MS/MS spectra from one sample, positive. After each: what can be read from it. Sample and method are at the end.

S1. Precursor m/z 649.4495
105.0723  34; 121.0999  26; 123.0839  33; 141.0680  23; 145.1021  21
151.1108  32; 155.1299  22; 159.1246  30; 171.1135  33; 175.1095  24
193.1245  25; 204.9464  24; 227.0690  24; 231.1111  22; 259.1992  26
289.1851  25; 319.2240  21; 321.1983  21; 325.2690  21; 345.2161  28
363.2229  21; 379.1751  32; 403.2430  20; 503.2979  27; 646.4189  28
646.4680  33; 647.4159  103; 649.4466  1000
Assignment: By mass alone: 145.1021 C11H13+. RT = 6.2 min

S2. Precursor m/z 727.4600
127.0337  9; 140.0849  9; 142.0615  10; 155.0707  10 <C8H11O3+>; 171.0625  19 <C6H12NaO4+>
185.0871  10; 191.1018  9; 199.0923  30; 215.0867  23 <C17H11+>; 232.0866  9
243.1175  20 <C19H15+>; 245.1378  10 <C12H21O5+>; 271.1501  15 <C12H24NaO5+>; 273.1386  9; 287.1464  17 <C12H24NaO6+>
365.1394  12; 375.1959  11 <C25H27O3+>; 376.1979  9; 463.2539  18; 479.2396  23
523.3480  9 <C26H51O10+>; 641.3547  60; 642.3542  30 <C31H55NaO12+•>; 643.3588  17; 655.3624  14 <C32H56NaO12+ loss of C5H12>
707.4619  9; 713.4352  9; 727.4601  1000 <precursor>
Assignment: Ion formula probably C37H68NaO12+. RT = 6.0 min.
Possible structures for C37H68O12 [M+Na]+ (probability): CCCCCCCCCc1ccc(OCCOCCOCCOCCOCCOCCOCCOCCOCCOCCOCCO)cc1 (0.29); other (0.71)

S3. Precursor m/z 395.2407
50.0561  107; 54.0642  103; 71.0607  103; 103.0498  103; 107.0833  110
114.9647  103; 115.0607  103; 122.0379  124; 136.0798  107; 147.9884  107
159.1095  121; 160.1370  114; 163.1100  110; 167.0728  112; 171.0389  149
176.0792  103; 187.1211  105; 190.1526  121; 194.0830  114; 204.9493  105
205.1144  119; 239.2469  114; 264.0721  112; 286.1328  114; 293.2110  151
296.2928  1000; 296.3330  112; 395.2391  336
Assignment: By mass alone: 171.0389 C6H7N2O4+, 103.0498 C3H7N2O2+, 71.0607 C3H7N2+. RT = 5.5 min

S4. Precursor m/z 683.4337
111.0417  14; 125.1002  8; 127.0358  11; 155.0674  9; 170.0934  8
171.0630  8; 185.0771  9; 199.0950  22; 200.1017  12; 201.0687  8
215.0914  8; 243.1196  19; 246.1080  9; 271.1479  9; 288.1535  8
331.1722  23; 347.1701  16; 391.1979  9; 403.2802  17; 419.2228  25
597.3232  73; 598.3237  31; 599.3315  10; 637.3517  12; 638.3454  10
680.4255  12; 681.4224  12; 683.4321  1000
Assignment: Ion formula probably C37H63O11+. RT = 6.0 min

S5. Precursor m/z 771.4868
142.0606  23; 142.9377  13; 155.0693  11 <C8H11O3+>; 171.0614  23; 185.1104  15
199.0940  25 <C8H16NaO4+>; 227.1291  16 <C12H19O4+>; 243.1204  43 <C10H20NaO5+>; 244.1263  14; 257.1375  12
287.1519  24; 315.1770  18 <C14H28NaO6+>; 331.1716  18 <C14H28NaO7+>; 375.2078  13; 391.1876  15
393.2475  12 <C19H37O8+>; 419.2217  19; 463.2490  12 <C20H40NaO10+>; 479.2432  13 <C20H40NaO11+>; 506.3547  12
507.2775  20; 508.2896  17; 523.2733  24; 685.3774  73 <C33H58NaO13+ loss of C6H14>; 686.3843  27 <C33H59NaO13+•>
699.3746  14; 769.2967  14; 771.4857  1000 <precursor>
Assignment: Ion formula probably C39H72NaO13+. RT = 6.0 min.
Possible structures for C39H72O13 [M+Na]+ (probability): CCCCCCCCCc1ccc(OCCOCCOCCOCCOCCOCCOCCOCCOCCOCCOCCOCCO)cc1 (0.20); other (0.80)

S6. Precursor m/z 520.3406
98.9843  89 <H4O4P+>; 105.0316  92; 124.9990  281 <C2H6O4P+>; 147.1166  50 <C11H15+>; 149.0926  80
166.0600  84; 168.9055  52; 170.0912  51; 177.1385  57; 177.1602  51
184.0736  1000 <C5H15NO4P+>; 185.0750  122; 197.1230  53; 262.1469  54; 276.1245  68 <C15H18NO4+>
293.1873  55 <C14H30O4P+>; 301.1766  83 <C12H30O6P+>; 335.2013  80; 337.1082  100; 338.2313  56 <C19H32NO4+ loss of C7H19O3P>
347.2115  76; 358.1890  55; 363.2299  52 <C18H36O5P+ loss of C8H15NO2>; 502.2983  67; 504.2912  72
517.3093  70; 518.3062  98; 518.3447  59
Assignment: A weak lead: LPC 18:2, C26H50NO7P, [M+H]+. RT = 5.4 min

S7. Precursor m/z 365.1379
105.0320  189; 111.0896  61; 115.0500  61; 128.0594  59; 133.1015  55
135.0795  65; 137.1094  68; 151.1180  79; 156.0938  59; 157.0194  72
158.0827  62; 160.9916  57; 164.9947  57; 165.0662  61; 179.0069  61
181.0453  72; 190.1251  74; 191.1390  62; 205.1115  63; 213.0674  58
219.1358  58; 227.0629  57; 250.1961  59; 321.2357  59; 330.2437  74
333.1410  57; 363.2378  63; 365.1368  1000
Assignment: Ion formula probably C20H22NaO5+. This ion alone may not settle the call. RT = 5.7 min

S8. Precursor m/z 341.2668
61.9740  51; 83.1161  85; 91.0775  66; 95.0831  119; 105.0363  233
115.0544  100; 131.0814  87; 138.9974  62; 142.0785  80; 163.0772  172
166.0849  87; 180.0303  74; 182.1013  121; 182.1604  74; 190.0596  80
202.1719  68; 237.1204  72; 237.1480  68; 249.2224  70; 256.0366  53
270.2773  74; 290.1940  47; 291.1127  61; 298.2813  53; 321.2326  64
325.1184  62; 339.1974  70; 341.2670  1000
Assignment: By mass alone: 131.0814 C5H11N2O2+, 115.0544 C9H7+. RT = 6.3 min

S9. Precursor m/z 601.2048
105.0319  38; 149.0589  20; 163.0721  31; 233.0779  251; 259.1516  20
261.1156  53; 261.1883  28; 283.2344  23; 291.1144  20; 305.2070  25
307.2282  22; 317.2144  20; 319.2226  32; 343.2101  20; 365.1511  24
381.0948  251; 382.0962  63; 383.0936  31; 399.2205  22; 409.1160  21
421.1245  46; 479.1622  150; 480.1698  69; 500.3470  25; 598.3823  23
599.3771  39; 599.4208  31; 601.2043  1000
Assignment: Unknown. RT = 6.2 min

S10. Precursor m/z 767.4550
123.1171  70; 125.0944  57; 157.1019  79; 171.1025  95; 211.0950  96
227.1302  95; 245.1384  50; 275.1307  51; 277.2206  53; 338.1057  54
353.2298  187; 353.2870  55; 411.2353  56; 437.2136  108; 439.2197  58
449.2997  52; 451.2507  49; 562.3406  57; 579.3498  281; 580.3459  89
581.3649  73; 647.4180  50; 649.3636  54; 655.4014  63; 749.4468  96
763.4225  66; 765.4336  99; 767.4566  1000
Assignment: Losses from the precursor: H2O to 749.4468. By mass alone: 157.1019 C12H13+, 123.1171 C9H15+. RT = 5.4 min

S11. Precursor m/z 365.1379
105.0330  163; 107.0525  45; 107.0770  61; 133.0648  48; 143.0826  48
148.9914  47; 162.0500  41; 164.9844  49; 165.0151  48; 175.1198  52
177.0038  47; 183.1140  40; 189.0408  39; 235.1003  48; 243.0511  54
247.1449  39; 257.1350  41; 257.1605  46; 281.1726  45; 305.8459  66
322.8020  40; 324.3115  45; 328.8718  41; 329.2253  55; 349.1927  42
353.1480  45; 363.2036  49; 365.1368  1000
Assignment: Ion formula probably C20H22NaO5+. This ion alone may not settle the call. RT = 5.7 min

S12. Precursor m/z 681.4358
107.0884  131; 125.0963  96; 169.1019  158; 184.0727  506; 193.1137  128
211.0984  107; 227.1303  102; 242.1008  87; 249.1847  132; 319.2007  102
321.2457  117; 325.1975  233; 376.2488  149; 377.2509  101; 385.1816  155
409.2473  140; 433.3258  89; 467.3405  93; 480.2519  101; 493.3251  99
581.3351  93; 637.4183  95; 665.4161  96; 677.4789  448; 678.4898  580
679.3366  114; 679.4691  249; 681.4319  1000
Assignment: By mass alone: 169.1019 C13H13+. RT = 6.4 min

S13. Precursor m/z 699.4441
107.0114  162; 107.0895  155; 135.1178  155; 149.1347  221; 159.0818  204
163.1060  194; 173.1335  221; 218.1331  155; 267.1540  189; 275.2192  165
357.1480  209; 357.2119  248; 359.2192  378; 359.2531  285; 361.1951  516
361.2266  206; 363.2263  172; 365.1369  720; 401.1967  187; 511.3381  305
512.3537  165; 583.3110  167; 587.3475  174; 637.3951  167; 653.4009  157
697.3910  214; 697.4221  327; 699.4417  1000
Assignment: Losses from the precursor: C2H6O to 653.4009. By mass alone: 173.1335 C13H17+, 135.1178 C10H15+. RT = 5.7 min

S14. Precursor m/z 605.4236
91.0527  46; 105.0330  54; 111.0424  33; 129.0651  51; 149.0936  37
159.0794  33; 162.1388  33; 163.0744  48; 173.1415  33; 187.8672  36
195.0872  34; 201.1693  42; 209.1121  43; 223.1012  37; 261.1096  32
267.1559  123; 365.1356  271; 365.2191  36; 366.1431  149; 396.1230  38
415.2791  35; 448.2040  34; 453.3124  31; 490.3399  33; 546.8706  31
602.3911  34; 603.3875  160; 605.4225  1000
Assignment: By mass alone: 129.0651 C5H9N2O2+. RT = 5.9 min

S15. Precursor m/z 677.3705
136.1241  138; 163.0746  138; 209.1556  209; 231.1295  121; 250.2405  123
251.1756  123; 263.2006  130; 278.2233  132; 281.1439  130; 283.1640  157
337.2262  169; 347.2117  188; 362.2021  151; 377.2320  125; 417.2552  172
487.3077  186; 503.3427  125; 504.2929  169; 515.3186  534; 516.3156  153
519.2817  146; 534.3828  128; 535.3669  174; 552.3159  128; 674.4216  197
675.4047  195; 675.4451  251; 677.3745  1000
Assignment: Ion formula probably C31H58NaO14+. This scan alone may not settle the call. RT = 5.5 min

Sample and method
Study organism: Homo sapiens
Mass spectrometer: maXis
Preparation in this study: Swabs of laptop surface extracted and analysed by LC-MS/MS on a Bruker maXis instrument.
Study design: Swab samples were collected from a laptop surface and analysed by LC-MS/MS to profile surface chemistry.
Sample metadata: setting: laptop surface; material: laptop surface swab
Dataset: laptop v3
Tags: Laptop
MassIVE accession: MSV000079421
